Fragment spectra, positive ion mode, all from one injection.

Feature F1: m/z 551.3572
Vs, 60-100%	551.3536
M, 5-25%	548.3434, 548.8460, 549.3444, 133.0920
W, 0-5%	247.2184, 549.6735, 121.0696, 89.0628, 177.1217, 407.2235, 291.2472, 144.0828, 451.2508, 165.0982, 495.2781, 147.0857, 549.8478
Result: Best ion formula, uncertain: C29H52NaO8+. This ion alone may not settle the call. Eluted at 421 s.

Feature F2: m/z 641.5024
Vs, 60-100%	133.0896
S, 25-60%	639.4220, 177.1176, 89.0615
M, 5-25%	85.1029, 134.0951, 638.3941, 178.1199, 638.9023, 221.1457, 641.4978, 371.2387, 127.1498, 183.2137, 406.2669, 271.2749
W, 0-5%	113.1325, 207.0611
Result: Fragments with one fitting formula: 127.1498 C9H19+, 89.0615 C4H9O2+, 85.1029 C6H13+. Possible markers: 89.0615 (polyethylene glycol unit). No formula scored well. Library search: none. Eluted at 439 s.

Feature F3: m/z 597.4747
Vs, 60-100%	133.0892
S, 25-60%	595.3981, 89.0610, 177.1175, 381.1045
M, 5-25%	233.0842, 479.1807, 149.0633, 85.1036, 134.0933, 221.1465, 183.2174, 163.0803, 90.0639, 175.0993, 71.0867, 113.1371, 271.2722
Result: Fragments with one fitting formula: 89.0610 C4H9O2+, 71.0867 C5H11+. Possible markers: 89.0610 (polyethylene glycol unit). No formula scored well. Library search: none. Eluted at 440 s.

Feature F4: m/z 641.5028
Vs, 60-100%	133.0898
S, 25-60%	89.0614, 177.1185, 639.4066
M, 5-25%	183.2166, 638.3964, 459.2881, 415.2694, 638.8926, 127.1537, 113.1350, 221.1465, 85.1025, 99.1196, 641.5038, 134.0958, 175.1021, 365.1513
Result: Fragments with one fitting formula: 89.0614 C4H9O2+, 85.1025 C6H13+. Possible markers: 89.0614 (polyethylene glycol unit). No formula scored well. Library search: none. Eluted at 442 s.

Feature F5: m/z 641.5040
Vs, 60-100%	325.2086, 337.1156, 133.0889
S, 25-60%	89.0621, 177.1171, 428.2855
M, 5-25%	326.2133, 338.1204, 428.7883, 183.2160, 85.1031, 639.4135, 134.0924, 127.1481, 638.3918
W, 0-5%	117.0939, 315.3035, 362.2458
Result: Fragments with one fitting formula: 127.1481 C9H19+, 85.1031 C6H13+. No formula scored well. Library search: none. Eluted at 447 s.

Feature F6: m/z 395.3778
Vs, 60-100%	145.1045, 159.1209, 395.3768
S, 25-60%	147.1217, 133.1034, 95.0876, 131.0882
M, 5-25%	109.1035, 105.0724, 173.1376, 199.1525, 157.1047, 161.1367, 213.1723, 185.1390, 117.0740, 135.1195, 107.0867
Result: Fragments with one fitting formula: 107.0867 C8H11+, 95.0876 C7H11+. No formula scored well. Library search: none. Eluted at 466 s.

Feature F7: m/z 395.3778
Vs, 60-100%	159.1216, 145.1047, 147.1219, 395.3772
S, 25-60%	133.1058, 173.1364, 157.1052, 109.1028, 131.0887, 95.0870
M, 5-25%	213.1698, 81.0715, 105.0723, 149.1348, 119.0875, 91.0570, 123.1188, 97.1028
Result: Fragments with one fitting formula: 109.1028 C8H13+, 95.0870 C7H11+, 81.0715 C6H9+. No formula scored well. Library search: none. Eluted at 467 s.

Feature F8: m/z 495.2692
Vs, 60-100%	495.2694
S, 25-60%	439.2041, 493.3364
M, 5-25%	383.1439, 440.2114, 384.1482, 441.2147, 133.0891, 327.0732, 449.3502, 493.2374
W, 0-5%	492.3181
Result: Precursor loses C4H8 to 439.2041. Tentatively tris(4-tert-butylphenyl) phosphate, CC(C)(C)c1ccc(OP(=O)(Oc2ccc(C(C)(C)C)cc2)Oc2ccc(C(C)(C)C)cc2)cc1 (C30H39O4P, [M+H]+). Class: Organic phosphoric acids and derivatives. Eluted at 478 s.
Chance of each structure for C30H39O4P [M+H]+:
tris(4-tert-butylphenyl) phosphate, CC(C)(C)c1ccc(OP(=O)(Oc2ccc(C(C)(C)C)cc2)Oc2ccc(C(C)(C)C)cc2)cc1: 0.63
Tris(tert-butylphenyl) phosphate, CC(C)(C)c1ccccc1OP(=O)(Oc1ccccc1C(C)(C)C)Oc1ccccc1C(C)(C)C: 0.04
tris(3-tert-butylphenyl) phosphate, CC(C)(C)c1cccc(OP(=O)(Oc2cccc(C(C)(C)C)c2)Oc2cccc(C(C)(C)C)c2)c1: 0.03
other: 0.30

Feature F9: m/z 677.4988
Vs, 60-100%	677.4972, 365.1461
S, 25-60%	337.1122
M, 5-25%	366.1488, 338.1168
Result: Best ion formula, uncertain: C38H70NaO8+. This ion alone may not settle the call. Eluted at 480 s.

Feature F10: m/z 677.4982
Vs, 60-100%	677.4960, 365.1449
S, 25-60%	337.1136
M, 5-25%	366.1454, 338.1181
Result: Best ion formula, uncertain: C38H70NaO8+. This ion alone may not settle the call. Much of the strong signal is not assigned to this ion. Eluted at 481 s.

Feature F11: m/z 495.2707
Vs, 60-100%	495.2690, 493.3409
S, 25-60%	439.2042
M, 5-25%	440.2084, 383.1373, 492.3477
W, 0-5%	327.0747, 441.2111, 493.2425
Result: Precursor loses C4H8 to 439.2042. Best ion formula, uncertain: C30H40O4P+. This scan alone may not settle the call. Eluted at 481 s.

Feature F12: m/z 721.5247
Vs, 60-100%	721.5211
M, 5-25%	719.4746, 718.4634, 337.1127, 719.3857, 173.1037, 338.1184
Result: Best ion formula, uncertain: C40H74NaO9+. This ion alone may not settle the call. Eluted at 481 s.

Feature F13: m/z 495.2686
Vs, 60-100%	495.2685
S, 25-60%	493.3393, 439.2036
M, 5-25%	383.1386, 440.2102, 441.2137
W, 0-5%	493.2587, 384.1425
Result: Precursor loses C4H8 to 439.2036. Ion C30H40O4P+, likely [M+H]+ of C30H39O4P; structure open. This scan alone may not settle the call. Eluted at 483 s.
Chance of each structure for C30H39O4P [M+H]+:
tris(4-tert-butylphenyl) phosphate, CC(C)(C)c1ccc(OP(=O)(Oc2ccc(C(C)(C)C)cc2)Oc2ccc(C(C)(C)C)cc2)cc1: 0.33
tris[4-(2-methylpropyl)phenyl] phosphate, CC(C)Cc1ccc(OP(=O)(Oc2ccc(CC(C)C)cc2)Oc2ccc(CC(C)C)cc2)cc1: 0.10
other: 0.57

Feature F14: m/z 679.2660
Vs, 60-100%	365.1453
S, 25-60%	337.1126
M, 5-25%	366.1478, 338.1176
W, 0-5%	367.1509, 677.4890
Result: Tentative formulas, best first: C33H43O15+ (score 0.11, explains 89%). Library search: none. Eluted at 489 s.

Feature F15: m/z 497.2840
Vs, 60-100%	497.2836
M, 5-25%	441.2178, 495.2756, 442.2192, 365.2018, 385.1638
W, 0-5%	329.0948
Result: Precursor loses C4H8 to 441.2178. Tentatively bis(2,4-ditert-butylphenyl) hydrogen phosphate, CC(C)(C)c1ccc(OP(=O)(O)Oc2ccc(C(C)(C)C)cc2C(C)(C)C)c(C(C)(C)C)c1 (C28H43O4P, [M+Na]+). Class: Organic phosphoric acids and derivatives. This ion alone may not settle the call. Eluted at 491 s.

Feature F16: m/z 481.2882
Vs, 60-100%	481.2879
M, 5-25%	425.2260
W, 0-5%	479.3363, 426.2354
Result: Precursor loses C4H8 to 425.2260. Best ion formula, uncertain: C32H37N2O2+. This scan alone may not settle the call. Eluted at 493 s.
Chance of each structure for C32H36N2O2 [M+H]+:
4-[4-(4-butoxyanilino)phenyl]-N-(4-butoxyphenyl)aniline, CCCCOc1ccc(Nc2ccc(-c3ccc(Nc4ccc(OCCCC)cc4)cc3)cc2)cc1: 0.06
CCCCn1c2cc3c(=O)c4c(C)cc(C)cc4n(CCCC)c3cc2c(=O)c2c(C)cc(C)cc21: 0.05
2,5,9-tributyl-12H-quinolino[2,3-b]acridine-7,14-dione, CCCCc1ccc2[nH]c3cc4c(=O)c5cc(CCCC)ccc5n(CCCC)c4cc3c(=O)c2c1: 0.03
other: 0.86

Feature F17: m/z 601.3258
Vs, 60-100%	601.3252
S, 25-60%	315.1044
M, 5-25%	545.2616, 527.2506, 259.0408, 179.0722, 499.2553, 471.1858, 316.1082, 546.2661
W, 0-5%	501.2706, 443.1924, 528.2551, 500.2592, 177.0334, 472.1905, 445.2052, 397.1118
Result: Precursor loses C4H8 to 545.2616. Tentative formulas, best first: C30H49O12+ (score 0.19, explains 95%). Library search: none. Eluted at 494 s.

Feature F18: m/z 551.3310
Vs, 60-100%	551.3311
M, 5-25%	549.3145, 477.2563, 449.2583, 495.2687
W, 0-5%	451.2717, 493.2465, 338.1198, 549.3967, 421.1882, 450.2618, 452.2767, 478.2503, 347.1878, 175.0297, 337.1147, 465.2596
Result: Precursor loses C4H8 to 495.2687. Best ion formula, uncertain: C33H44FN2O4+. This scan alone may not settle the call. Eluted at 504 s.
Chance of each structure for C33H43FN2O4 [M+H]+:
Cc1nc2c(cc(C3CCC(C)(C)CC3)n2C)c(-c2cc(F)c3c(c2C)CCCO3)c1C(OC(C)(C)C)C(=O)O: 0.27
other: 0.73

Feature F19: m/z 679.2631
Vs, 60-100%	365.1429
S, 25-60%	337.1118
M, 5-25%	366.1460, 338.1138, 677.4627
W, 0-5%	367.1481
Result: Tentative formulas, best first: C33H43O15+ (score 0.25, explains 87%). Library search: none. Eluted at 522 s.

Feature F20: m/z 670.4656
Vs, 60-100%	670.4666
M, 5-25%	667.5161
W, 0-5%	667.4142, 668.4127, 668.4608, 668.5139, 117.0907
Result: Best ion formula, uncertain: C38H65NNaO7+. This ion alone may not settle the call. Eluted at 524 s.

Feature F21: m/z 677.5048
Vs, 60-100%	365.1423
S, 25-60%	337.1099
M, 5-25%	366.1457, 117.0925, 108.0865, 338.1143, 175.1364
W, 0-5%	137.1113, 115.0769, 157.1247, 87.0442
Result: Best ion formula, uncertain: C37H70N2NaO7+. This scan alone may not settle the call. Eluted at 538 s.

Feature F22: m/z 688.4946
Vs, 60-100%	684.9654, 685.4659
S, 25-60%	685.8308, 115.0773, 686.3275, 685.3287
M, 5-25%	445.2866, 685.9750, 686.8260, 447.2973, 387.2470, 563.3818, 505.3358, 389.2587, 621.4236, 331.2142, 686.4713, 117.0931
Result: Fragments with one fitting formula: 117.0931 C6H13O2+, 115.0773 C6H11O2+. No formula scored well. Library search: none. Eluted at 548 s.

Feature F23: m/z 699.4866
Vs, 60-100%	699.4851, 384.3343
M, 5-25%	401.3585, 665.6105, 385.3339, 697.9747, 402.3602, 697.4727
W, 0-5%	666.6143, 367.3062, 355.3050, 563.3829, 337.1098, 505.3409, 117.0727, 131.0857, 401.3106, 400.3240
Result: Best ion formula, uncertain: C38H69NO8P+. What was isolated is the M+1 isotope of that ion. Eluted at 548 s.

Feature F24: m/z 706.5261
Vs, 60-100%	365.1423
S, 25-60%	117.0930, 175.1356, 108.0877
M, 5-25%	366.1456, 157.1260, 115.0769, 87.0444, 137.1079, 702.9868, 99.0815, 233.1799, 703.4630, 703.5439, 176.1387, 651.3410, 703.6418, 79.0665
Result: Best ion formula, uncertain: C41H73NO6P+. This ion alone may not settle the call. Eluted at 550 s.

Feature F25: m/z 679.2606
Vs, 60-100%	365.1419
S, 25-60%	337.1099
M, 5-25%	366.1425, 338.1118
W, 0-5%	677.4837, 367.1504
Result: Tentative formulas, best first: C33H43O15+ (score 0.32, explains 83%). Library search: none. Eluted at 558 s.

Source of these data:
Organism or sample type: Homo sapiens
Mass spectrometer: maXis
Study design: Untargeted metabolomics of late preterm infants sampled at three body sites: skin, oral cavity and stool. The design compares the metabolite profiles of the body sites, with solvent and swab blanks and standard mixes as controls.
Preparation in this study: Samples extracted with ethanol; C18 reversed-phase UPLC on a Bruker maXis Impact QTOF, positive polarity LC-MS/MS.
Method: C18 RP-UPLC maXis Impact positive mode
Material: skin swab
Clinical group: healthy late preterm infant
